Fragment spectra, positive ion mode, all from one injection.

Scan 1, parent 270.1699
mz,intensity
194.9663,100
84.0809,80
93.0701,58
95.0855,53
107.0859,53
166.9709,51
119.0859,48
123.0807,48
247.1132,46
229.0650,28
Fragments with one fitting formula: 123.0807 C8H11O+, 119.0859 C9H11+, 107.0859 C8H11+, 95.0855 C7H11+, 93.0701 C7H9+, 84.0809 C5H10N+. Commonly read as 84.0809 (lysine or pipecolate immonium), though other structures fit. Retention time: 333 s.

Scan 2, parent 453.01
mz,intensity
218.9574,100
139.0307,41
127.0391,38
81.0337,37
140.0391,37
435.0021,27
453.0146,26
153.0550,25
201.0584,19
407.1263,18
Fragments with one fitting formula: 153.0550 C8H9O3+, 127.0391 C6H7O3+, 81.0337 C5H5O+. Retention time: 323 s.

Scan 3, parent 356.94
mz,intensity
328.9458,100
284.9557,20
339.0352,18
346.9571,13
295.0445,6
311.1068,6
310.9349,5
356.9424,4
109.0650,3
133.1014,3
Likely inorganic or metal-containing ion. Retention time: 330 s.

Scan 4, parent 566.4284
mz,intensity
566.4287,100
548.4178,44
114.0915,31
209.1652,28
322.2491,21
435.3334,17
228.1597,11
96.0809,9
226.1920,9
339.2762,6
Fragments with one fitting formula: 114.0915 C6H12NO+, 96.0809 C6H10N+. Retention time: 289 s.

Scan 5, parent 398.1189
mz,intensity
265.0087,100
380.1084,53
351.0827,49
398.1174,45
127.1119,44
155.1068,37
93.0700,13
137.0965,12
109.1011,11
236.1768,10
Fragments with one fitting formula: 155.1068 C9H15O2+, 137.0965 C9H13O+, 127.1119 C8H15O+, 109.1011 C8H13+, 93.0700 C7H9+. Retention time: 336 s.

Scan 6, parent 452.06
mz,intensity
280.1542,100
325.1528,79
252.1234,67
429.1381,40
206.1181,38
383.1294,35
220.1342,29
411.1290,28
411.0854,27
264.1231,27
Not annotated. Retention time: 316 s.

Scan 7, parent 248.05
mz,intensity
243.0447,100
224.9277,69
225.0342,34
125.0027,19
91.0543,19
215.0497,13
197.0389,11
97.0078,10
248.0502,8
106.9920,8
Fragments with one fitting formula: 91.0543 C7H7+. Commonly read as 91.0543 (benzyl or tropylium), though other structures fit. Retention time: 314 s.

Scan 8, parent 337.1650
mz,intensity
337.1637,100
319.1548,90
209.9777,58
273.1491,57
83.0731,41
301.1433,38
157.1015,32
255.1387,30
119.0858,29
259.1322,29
Fragments with one fitting formula: 157.1015 C12H13+, 119.0858 C9H11+. Retention time: 335 s.

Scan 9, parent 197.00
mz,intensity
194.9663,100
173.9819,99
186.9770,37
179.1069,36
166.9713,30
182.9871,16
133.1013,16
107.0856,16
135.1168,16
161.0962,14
No confident match or formula. Retention time: 282 s.

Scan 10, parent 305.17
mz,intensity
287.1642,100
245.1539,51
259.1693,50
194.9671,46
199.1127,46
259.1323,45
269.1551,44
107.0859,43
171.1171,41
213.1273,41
Likely calcium adduct ion: CaC13H31NO2S+. Retention time: 350 s.

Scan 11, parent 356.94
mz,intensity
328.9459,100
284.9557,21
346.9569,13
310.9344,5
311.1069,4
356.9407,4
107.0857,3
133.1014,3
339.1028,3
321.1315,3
Likely inorganic or metal-containing ion. Retention time: 302 s.

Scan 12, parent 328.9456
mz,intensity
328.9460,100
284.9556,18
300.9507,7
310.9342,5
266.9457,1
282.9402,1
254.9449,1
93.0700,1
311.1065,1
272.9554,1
Likely inorganic or metal-containing ion. Retention time: 328 s.

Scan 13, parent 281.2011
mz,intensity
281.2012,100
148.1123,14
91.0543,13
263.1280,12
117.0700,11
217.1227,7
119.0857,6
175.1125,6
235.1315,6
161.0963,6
Fragments with one fitting formula: 148.1123 C10H14N+, 119.0857 C9H11+, 117.0700 C9H9+, 91.0543 C7H7+. Commonly read as 91.0543 (benzyl or tropylium), though other structures fit. Retention time: 303 s.

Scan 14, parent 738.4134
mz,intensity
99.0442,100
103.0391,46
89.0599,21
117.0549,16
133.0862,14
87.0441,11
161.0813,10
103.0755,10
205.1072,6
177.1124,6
Fragments with one fitting formula: 161.0813 C7H13O4+, 133.0862 C6H13O3+, 117.0549 C5H9O3+, 103.0755 C5H11O2+, 103.0391 C4H7O3+, 99.0442 C5H7O2+, 89.0599 C4H9O2+, 87.0441 C4H7O2+. Commonly read as 89.0599 (polyethylene glycol unit), though other structures fit. Retention time: 313 s.

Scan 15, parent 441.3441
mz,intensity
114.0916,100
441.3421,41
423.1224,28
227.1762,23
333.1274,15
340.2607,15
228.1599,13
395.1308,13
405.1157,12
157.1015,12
Fragments with one fitting formula: 157.1015 C12H13+, 114.0916 C6H12NO+. Retention time: 314 s.

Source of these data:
Study organism: Pseudonitzschia
Instrument: Q-Exactive
Extract: unfiltered
Material: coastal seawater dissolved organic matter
Setting: coastal seawater site
Data set: Pseudonitzschia Metabolomes
MassIVE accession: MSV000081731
